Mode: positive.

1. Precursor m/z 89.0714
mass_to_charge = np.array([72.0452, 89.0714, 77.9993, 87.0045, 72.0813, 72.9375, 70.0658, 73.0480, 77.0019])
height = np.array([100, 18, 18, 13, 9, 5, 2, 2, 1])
ann = ["C3H6NO+ (NH3 lost)", "C3H9N2O+ precursor", "", "", "", "", "", "", ""]
Identity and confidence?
C3H9N2O+; most likely C3H8N2O as [M+H]+. No structure assigned. Confidence 0.79.
Structure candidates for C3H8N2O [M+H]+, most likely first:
  1,1-Dimethylurea, CN(C)C(N)=O, p=7%
  beta-alaninamide, NCCC(N)=O, p=7%
  other, p=86%

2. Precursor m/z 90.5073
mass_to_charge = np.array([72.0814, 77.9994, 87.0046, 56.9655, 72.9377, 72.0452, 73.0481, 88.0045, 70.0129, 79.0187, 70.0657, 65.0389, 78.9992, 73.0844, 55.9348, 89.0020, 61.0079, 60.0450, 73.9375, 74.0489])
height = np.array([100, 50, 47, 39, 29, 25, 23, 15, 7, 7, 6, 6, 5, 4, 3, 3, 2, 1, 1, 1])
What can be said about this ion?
No confident formula. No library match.

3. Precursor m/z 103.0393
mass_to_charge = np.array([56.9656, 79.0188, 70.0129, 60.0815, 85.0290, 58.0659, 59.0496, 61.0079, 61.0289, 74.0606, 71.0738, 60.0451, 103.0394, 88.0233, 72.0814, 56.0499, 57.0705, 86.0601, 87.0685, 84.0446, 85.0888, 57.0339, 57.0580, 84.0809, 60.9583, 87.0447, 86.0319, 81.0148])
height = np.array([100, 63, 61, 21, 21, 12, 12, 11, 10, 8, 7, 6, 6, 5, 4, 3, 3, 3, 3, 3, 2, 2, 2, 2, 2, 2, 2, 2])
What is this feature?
Ion formula probably C4H7O3+. This spectrum alone may not be enough to confirm it. Much of the strong signal is not assigned to this ion.

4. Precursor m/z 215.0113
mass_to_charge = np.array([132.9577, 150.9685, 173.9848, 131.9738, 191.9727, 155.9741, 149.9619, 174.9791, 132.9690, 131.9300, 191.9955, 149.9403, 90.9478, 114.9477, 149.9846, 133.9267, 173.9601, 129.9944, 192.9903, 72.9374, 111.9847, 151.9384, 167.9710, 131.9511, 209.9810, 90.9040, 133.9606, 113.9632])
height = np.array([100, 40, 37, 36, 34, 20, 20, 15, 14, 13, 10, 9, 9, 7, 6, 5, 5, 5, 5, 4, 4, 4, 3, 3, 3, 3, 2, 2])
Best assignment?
Reads as inorganic or metal-containing ion. Confidence 0.80.

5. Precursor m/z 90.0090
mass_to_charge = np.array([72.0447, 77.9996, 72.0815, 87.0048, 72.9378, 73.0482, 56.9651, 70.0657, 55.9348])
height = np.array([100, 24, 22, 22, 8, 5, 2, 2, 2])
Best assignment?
No confident formula. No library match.

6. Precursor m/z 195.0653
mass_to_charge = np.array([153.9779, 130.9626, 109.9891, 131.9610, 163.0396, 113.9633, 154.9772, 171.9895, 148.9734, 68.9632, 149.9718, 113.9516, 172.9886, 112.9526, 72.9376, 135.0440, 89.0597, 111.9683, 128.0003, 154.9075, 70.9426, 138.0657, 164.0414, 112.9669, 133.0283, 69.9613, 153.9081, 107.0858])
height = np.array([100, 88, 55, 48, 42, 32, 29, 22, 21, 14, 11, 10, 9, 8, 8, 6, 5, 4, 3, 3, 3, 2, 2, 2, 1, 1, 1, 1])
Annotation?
Composition C10H11O4+; not identified further. Much of the strong signal is not assigned to this ion.

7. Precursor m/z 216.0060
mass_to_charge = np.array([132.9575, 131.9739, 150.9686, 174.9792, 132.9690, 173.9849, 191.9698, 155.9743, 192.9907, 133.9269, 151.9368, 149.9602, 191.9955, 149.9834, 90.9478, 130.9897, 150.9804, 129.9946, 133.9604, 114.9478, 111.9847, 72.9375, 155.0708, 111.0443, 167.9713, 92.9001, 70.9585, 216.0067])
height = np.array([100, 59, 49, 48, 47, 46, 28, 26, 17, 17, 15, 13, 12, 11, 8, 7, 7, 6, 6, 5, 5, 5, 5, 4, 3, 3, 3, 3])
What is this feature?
Reads as inorganic or metal-containing ion. Confidence 0.80.

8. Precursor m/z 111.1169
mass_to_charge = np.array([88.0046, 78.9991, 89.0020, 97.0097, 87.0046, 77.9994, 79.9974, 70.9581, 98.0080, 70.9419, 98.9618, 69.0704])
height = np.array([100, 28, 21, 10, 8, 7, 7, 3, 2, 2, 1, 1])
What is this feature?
Ion formula probably C8H15+. This spectrum alone may not be enough to confirm it. Much of the strong signal is not assigned to this ion.

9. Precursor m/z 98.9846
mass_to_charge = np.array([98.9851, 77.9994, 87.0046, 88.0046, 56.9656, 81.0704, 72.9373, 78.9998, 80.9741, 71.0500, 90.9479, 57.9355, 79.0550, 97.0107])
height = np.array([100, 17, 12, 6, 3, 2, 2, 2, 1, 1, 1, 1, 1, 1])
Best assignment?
Ion formula probably CH4ClO3+. Possibly formed in the source.

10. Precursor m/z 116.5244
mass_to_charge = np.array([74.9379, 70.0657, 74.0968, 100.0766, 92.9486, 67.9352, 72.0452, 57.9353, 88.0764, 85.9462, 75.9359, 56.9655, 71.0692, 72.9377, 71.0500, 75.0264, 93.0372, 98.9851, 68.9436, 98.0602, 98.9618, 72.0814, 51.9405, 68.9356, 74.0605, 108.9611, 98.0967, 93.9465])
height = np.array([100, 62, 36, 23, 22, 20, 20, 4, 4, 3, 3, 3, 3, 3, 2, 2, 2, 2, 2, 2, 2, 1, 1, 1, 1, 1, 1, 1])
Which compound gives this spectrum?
No confident formula. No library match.

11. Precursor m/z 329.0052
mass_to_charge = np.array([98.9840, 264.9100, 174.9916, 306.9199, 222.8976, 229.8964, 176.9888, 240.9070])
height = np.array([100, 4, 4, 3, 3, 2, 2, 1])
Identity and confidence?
Composition C9H19Cl3O4P+; not identified further. Class: Organic phosphoric acids and derivatives. What was isolated is the M+2 isotope of that ion. Confidence 0.93.

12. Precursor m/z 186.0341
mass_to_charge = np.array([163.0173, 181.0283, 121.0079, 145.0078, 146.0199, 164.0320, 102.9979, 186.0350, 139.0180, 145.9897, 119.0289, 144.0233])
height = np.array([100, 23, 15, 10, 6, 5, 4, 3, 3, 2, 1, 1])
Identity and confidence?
Reads as metal adduct ion. Confidence 0.63.

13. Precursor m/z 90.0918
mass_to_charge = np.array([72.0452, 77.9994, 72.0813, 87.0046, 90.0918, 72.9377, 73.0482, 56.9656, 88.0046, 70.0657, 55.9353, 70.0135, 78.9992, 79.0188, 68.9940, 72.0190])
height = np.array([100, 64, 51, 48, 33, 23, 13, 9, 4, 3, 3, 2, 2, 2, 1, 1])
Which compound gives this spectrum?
C4H12NO+; most likely C4H11NO as [M+H]+. No structure assigned. Much of the strong signal is not assigned to this ion.

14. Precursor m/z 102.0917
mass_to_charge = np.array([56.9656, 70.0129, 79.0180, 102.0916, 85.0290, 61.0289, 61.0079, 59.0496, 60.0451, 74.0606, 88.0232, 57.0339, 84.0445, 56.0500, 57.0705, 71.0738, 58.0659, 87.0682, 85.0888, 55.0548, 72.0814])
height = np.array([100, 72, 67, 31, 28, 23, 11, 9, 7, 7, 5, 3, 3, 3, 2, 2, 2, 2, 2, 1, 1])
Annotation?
Ion formula probably C5H12NO+. This spectrum alone may not be enough to confirm it. Much of the strong signal is not assigned to this ion.

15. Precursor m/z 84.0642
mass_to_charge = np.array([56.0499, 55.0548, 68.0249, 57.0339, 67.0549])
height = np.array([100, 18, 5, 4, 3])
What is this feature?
No confident formula. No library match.

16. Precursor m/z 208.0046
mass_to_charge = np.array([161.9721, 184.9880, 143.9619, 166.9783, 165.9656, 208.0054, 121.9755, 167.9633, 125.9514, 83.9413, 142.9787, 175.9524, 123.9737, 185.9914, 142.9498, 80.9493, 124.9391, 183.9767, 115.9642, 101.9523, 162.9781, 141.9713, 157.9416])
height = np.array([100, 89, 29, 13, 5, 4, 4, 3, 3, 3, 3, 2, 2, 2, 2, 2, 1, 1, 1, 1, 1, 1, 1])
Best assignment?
Reads as inorganic or metal-containing ion. Confidence 0.80.

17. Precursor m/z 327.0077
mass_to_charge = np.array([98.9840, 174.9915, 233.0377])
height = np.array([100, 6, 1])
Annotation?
Ion formula probably C9H19Cl3O4P+. Class: Organic phosphoric acids and derivatives. Confidence 0.88.
Structure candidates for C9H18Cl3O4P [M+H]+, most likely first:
  Tris(1-chloro-2-propyl)phosphate, CC(CCl)OP(=O)(OC(C)CCl)OC(C)CCl, p=30%
  Tris(2-chloropropyl) phosphate, CC(Cl)COP(=O)(OCC(C)Cl)OCC(C)Cl, p=4%
  other, p=66%

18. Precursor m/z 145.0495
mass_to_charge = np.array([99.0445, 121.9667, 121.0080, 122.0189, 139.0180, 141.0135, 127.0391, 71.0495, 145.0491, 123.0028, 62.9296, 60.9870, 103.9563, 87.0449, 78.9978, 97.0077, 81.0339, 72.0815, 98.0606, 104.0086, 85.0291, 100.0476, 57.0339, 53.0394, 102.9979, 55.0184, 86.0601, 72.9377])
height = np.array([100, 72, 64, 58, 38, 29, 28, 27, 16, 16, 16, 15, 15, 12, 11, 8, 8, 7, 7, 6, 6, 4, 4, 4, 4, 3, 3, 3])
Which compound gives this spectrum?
Composition C6H9O4+; not identified further. Much of the strong signal is not assigned to this ion.

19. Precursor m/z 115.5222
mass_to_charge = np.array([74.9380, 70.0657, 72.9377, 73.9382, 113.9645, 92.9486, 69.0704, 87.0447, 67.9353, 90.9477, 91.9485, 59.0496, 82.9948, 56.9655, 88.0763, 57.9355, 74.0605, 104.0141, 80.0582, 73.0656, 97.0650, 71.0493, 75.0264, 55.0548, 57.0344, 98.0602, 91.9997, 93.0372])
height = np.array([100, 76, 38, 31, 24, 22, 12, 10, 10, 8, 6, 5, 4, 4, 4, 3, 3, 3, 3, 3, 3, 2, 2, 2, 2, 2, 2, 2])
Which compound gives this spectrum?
No confident formula. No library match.

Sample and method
Organism listed for the study: Rattus norvegicus
MS platform: Thermo Q Exactive HF-X Orbitrap
Preparation in this study: Cells washed with PBS, quenched in methanol, extracted with methanol:water 4:1 by freeze-thaw, reconstituted in methanol:water 7:3. HSS T3 reversed-phase UPLC, Q Exactive HF-X, positive and negative ESI, full scan m/z 75-1000 with data-dependent MS2.
This injection: method: positive ion mode, reversed phase HSS T3; chromatography: Reversed phase; ACQUITY UPLC HSS T3 (100 x 2.1mm,1.8um); material: Rat H9C2 cell line
Data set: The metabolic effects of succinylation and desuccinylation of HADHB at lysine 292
